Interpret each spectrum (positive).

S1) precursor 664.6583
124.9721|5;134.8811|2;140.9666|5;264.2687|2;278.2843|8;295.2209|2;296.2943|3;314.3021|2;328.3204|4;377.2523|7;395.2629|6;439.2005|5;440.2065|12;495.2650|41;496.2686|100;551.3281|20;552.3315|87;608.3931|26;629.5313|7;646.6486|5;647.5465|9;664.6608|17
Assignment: Ion formula probably C43H86NO3+. Some main peaks are unassigned, so the spectrum may be mixed. It comes off at 1530 s.

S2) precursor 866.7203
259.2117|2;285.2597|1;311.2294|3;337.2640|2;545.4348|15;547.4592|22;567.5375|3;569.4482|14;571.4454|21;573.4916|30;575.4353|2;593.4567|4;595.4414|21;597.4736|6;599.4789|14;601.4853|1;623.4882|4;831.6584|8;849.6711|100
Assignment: Composition C55H96NO6+; not identified further. Some main peaks are unassigned, so the spectrum may be mixed. It comes off at 1561 s.

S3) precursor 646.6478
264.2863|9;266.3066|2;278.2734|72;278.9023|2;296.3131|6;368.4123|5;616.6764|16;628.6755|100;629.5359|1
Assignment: Ion formula probably C43H84NO2+. A better scan would help confirm this. Some main peaks are unassigned, so the spectrum may be mixed. It comes off at 1527 s.

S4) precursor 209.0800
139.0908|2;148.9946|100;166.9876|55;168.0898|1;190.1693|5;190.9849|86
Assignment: Composition C11H13O4+; not identified further. A better scan would help confirm this. Some main peaks are unassigned, so the spectrum may be mixed. It comes off at 1546 s.

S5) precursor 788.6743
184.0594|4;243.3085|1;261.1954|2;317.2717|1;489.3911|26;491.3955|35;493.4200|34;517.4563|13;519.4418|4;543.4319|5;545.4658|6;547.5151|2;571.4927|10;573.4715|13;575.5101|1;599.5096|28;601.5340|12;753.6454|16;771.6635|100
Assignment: Ion formula probably C49H90NO6+. A better scan would help confirm this. Some main peaks are unassigned, so the spectrum may be mixed. It comes off at 1534 s.

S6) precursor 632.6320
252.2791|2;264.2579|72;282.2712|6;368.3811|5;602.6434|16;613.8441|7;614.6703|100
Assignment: Composition C42H82NO2+; not identified further. A better scan would help confirm this. Some main peaks are unassigned, so the spectrum may be mixed. It comes off at 1524 s.

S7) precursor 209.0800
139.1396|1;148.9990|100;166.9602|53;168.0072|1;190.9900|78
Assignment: Ion formula probably C11H13O4+. Some main peaks are unassigned, so the spectrum may be mixed. It comes off at 1537 s.

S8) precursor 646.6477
250.2736|1;252.2729|2;264.2873|64;264.9279|2;278.3036|8;282.3060|6;292.2861|4;382.4166|5;616.6531|17;628.6403|100 "C43H82NO+ (H2O lost)";629.3559|2;646.6393|2
Assignment: Ion C43H84NO2+, likely [M+H-H2O]+ of C43H85NO3; structure open. Class: Sphingolipids. A better scan would help confirm this. It comes off at 1536 s.

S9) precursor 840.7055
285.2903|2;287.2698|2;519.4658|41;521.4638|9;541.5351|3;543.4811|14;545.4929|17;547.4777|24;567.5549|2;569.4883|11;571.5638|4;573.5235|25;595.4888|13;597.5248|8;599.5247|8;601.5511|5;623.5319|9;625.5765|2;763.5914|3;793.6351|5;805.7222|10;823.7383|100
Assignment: Ion formula probably C53H94NO6+. It comes off at 1557 s.

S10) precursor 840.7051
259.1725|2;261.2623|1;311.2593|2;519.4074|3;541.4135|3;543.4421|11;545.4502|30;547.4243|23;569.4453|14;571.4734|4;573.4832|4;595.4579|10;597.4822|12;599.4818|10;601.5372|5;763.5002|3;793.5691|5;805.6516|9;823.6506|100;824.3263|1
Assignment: Ion formula probably C53H94NO6+. A better scan would help confirm this. Some main peaks are unassigned, so the spectrum may be mixed. It comes off at 1549 s.

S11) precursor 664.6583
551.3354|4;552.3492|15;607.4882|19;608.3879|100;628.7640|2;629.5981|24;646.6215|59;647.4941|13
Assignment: Ion formula probably C43H86NO3+. A better scan would help confirm this. Some main peaks are unassigned, so the spectrum may be mixed. It comes off at 1530 s.

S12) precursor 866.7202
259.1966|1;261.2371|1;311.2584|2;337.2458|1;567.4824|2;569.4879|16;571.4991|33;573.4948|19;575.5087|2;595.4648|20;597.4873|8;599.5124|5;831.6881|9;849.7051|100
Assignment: Ion formula probably C55H96NO6+. It comes off at 1552 s.

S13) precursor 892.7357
261.2164|1;317.2001|1;337.2975|1;592.5203|1;593.5205|3;595.5194|28;597.4758|46 "C38H63NO4+•";599.4911|6;601.4957|1;765.6436|1;791.6725|1;805.6474|2;857.6900|8;875.7339|100 "C57H97NO5+•"
Assignment: Ion formula probably C57H98NO6+. It comes off at 1555 s.

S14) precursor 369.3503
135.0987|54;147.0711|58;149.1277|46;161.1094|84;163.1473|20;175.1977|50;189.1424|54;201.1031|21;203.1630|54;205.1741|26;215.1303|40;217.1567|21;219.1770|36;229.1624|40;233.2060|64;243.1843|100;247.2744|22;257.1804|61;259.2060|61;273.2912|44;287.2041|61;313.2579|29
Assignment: Ion formula probably C27H45+. A better scan would help confirm this. Some main peaks are unassigned, so the spectrum may be mixed. It comes off at 1546 s.

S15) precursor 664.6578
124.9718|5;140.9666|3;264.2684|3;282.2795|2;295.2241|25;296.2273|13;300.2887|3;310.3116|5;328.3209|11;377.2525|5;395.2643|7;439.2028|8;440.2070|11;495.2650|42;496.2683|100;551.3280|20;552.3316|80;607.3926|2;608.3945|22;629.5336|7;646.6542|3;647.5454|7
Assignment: Ion formula probably C43H86NO3+. Some main peaks are unassigned, so the spectrum may be mixed. It comes off at 1539 s.

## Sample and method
Species: Homo sapiens
Mass spectrometer: LTQ Velos ETD
Study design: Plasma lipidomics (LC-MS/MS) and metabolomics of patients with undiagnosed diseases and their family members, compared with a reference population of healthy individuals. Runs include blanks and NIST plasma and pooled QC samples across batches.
This injection: clinical group: undiagnosed disease network participant (proband or relative); material: blood plasma; method: LC-MS/MS lipidomics, positive mode
Title: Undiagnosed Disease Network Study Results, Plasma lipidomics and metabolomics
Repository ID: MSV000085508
